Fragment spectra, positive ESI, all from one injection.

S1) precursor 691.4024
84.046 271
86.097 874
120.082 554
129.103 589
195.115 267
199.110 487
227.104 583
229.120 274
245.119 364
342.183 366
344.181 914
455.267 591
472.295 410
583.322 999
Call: Low-mass fragments fit 86.097 C5H12N+. Commonly read as 86.097 (leucine or isoleucine immonium), though other structures fit. Retention time: 3.7 min.

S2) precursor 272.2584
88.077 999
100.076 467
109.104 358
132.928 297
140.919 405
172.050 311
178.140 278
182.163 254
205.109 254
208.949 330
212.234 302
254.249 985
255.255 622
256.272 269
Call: The ion is C16H34NO2+. Much of the strong signal is not assigned to this ion. Retention time: 4.5 min.

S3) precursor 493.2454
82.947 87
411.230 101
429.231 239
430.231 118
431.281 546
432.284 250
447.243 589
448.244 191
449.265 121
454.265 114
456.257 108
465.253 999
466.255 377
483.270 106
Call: Tentative composition C27H33N4O5+. This scan alone may not settle the call. Retention time: 4.9 min.

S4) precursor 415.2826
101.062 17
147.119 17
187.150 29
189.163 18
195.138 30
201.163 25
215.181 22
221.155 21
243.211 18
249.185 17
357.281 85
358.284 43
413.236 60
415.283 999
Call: [M+Na]+ of C24H40O4; probably Deoxycholic acid, CC(CCC(=O)O)C1CCC2C3CCC4CC(O)CCC4(C)C3CC(O)C12C or a near isomer. Likely class: Steroids and steroid derivatives. (p = 0.85). Retention time: 5.9 min.
Annotated peaks: 189.163 C14H21+; 195.138 C12H19O2+; 201.163 C15H21+; 221.155 C14H21O2+; 243.211 C18H27+; 249.185 C16H25O2+; 357.281 C24H37O2+; 415.283 C24H40NaO4+ precursor
Structure candidates for C24H40O4 [M+Na]+, most likely first: Deoxycholic acid, CC(CCC(=O)O)C1CCC2C3CCC4CC(O)CCC4(C)C3CC(O)C12C (0.33); CC(CCC(=O)O)C1CCC2C3CCC4CC(O)CCC4(C)C3C(O)CC12C (0.08); CC(CCC(=O)O)C1CC(O)C2C3CCC4CC(O)CCC4(C)C3CCC12C (0.04); Avideoxycholic acid, CC(CCC(=O)O)C1C(O)CC2C3CCC4CC(O)CCC4(C)C3CCC21C (0.04); 1beta,3alpha-Dihydroxy-5beta-cholan-24-oic Acid, CC(CCC(=O)O)C1CCC2C3CCC4CC(O)CC(O)C4(C)C3CCC12C (0.03); other (0.48)

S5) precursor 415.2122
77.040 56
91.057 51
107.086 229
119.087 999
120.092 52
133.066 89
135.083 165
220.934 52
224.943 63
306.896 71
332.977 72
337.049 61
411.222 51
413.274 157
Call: The ion is C24H31O6+. Much of the strong signal is not assigned to this ion. Retention time: 5.5 min.

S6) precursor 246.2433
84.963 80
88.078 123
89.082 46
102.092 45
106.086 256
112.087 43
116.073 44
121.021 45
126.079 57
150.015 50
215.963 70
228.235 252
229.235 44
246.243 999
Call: The ion is C14H32NO2+. Retention time: 3.6 min.

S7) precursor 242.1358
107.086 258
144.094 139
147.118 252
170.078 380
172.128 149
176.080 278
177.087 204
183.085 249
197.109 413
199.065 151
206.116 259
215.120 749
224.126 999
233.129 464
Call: Losses from the precursor: H2O to 224.126. Retention time: 4.9 min.

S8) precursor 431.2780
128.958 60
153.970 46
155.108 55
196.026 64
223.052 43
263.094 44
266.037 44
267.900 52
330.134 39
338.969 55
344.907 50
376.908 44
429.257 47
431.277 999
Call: Tentative composition C24H40NaO5+. This scan alone may not settle the call. Retention time: 4.8 min.

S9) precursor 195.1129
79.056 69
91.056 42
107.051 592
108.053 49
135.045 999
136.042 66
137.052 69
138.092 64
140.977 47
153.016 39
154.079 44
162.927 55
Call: The ion is C10H15N2O2+. This scan alone may not settle the call. Retention time: 4.2 min.

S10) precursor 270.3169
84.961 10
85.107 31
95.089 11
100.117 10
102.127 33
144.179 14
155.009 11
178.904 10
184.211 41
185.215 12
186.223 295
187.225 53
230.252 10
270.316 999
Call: The ion is C18H40N+. Likely class: Organonitrogen compounds. This scan alone may not settle the call. (p = 0.94). Retention time: 5.4 min.
Annotated peaks: 102.127 C6H16N+; 186.223 C12H28N+; 270.316 C18H40N+ precursor

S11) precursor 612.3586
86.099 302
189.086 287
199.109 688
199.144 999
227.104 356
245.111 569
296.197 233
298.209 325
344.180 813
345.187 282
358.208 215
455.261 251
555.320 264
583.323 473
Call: Unassigned. Retention time: 3.3 min.

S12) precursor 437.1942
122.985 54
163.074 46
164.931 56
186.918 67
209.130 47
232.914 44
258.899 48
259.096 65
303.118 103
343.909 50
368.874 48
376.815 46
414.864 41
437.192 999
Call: Tentative composition C24H30NaO6+. This scan alone may not settle the call. Retention time: 5.5 min.

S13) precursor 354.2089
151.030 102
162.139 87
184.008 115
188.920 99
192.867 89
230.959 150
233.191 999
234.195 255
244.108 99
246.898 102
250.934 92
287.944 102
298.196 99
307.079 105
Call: Tentative composition C22H28NO3+. This scan alone may not settle the call. (p = 0.73). Retention time: 4.1 min.
Annotated peaks: 233.191 C16H25O+

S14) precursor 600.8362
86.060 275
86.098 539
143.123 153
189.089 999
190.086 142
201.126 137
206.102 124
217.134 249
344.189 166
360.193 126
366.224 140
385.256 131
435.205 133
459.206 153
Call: Low-mass fragments fit 86.060 C4H8NO+. Retention time: 3.3 min.

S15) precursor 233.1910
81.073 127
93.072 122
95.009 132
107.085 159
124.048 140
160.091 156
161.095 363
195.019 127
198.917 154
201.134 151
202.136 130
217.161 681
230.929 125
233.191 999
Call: The ion is C16H25O+. This scan alone may not settle the call. Retention time: 4.1 min.

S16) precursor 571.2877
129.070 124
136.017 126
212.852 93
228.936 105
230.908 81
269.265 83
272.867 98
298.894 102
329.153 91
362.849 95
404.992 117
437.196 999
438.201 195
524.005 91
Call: Tentative composition C32H43O9+. This scan alone may not settle the call. (p = 0.70). Retention time: 5.5 min.
Annotated peaks: 129.070 C10H9+; 437.196 C26H29O6+

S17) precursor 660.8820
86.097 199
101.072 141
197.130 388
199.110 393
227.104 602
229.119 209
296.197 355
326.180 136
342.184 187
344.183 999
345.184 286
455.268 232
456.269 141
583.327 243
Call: Low-mass fragments fit 86.097 C5H12N+. Commonly read as 86.097 (leucine or isoleucine immonium), though other structures fit. Retention time: 3.4 min.

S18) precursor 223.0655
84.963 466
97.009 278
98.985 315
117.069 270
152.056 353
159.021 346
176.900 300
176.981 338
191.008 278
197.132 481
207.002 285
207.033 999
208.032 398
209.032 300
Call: Tentative composition C9H19S3+. This scan alone may not settle the call. Much of the strong signal is not assigned to this ion. Retention time: 4.5 min.

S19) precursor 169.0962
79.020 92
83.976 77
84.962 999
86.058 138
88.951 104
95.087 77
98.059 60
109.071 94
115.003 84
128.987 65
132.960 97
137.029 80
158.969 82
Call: Tentative composition C8H13N2O2+. This scan alone may not settle the call. Much of the strong signal is not assigned to this ion. Retention time: 4.4 min.

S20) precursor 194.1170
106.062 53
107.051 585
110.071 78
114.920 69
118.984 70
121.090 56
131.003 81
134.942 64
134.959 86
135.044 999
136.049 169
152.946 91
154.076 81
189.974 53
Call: The ion is C11H16NO2+. This scan alone may not settle the call. (p = 0.96). Retention time: 5.6 min.
Annotated peaks: 135.044 C8H7O2+
Structure candidates, most likely first: (4-carboxyphenyl)methyl-trimethylazanium, C[N+](C)(C)Cc1ccc(C(=O)O)cc1 as [M]+ (0.13); 2-phenyl-2-(trimethylazaniumyl)acetate, C[N+](C)(C)C(C(=O)[O-])c1ccccc1 as [M+H]+ (0.03); C[N+](C)(C)CC(=O)c1ccc(O)cc1 as [M]+ (in silico) (0.03); other (0.81)

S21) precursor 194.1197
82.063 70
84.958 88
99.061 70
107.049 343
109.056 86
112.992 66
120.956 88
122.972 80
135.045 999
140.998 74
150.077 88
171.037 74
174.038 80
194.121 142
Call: Losses from the precursor: C3H9N to 135.045. Low-mass fragments fit 107.049 C7H7O+. Retention time: 4.6 min.

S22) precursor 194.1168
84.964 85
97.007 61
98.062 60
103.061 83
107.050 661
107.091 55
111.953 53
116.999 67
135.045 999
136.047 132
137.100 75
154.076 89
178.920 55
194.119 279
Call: The ion is C11H16NO2+. This scan alone may not settle the call. Retention time: 3.9 min.

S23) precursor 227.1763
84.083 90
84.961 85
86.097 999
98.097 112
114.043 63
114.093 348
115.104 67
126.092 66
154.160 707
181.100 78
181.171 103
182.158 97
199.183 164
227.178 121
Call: Tentative composition C12H23N2O2+. Retention time: 3.2 min.

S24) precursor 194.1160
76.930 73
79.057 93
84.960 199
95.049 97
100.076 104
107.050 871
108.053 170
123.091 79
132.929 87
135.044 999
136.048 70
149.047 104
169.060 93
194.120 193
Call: Low-mass fragments fit 123.091 C7H11N2+. Retention time: 4.6 min.

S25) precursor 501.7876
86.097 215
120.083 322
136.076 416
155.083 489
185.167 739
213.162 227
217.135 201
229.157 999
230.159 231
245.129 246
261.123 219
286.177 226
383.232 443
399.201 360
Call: Low-mass fragments fit 136.076 C8H10NO+, 86.097 C5H12N+. Commonly read as 136.076 (tyrosine immonium), 86.097 (leucine or isoleucine immonium), though other structures fit. Retention time: 3.3 min.

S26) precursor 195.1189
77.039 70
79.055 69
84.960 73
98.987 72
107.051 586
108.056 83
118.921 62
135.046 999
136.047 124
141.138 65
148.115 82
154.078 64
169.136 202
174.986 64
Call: Low-mass fragments fit 77.039 C6H5+. Retention time: 5.4 min.

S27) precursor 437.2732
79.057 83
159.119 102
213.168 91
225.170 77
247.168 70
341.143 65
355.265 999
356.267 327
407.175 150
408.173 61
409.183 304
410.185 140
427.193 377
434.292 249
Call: Tentative composition C25H41O4S+. This scan alone may not settle the call. Much of the strong signal is not assigned to this ion. Retention time: 4.9 min.

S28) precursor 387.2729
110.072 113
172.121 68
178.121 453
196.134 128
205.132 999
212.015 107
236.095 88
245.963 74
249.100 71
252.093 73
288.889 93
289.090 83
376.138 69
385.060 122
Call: Tentative composition C20H36N4NaO2+. This scan alone may not settle the call. (p = 0.76). Retention time: 3.4 min.
Annotated peaks: 110.072 C5H8N3+; 196.134 C11H18NO2+; 205.132 C10H18N2NaO+

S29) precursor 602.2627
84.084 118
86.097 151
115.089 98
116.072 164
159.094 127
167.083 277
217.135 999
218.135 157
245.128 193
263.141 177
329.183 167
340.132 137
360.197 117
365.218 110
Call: Likely formula C29H39N5O7S ([M+H]+, ion C29H40N5O7S+). This scan alone may not settle the call. (p = 0.84). Retention time: 3.2 min.
Annotated peaks: 86.097 C5H12N+; 159.094 C7H15N2S+; 217.135 C13H17N2O+; 245.128 C14H17N2O2+; 329.183 C14H25N4O5+; 340.132 C15H22N3O4S+; 365.218 C18H29N4O4+
Structure candidates for C29H39N5O7S [M+H]+, most likely first: CSCCC(NC(=O)C1CCC(=O)N1)C(=O)N1CCCC1C(=O)NC(Cc1ccccc1)C(=O)N1CCCC1C(=O)O (in silico) (0.18); other (0.82)

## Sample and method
Sample origin: Cutibacterium acnes
Acquired on: maXis
Study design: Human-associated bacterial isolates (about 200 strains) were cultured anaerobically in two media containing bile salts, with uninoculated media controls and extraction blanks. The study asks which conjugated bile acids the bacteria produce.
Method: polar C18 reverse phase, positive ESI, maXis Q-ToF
Time: 72 h anaerobic incubation
Material: bacterial culture
Medium: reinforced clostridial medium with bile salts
Extract: methanol
Strain: Propionibacterium acnes HL027PA2
Study: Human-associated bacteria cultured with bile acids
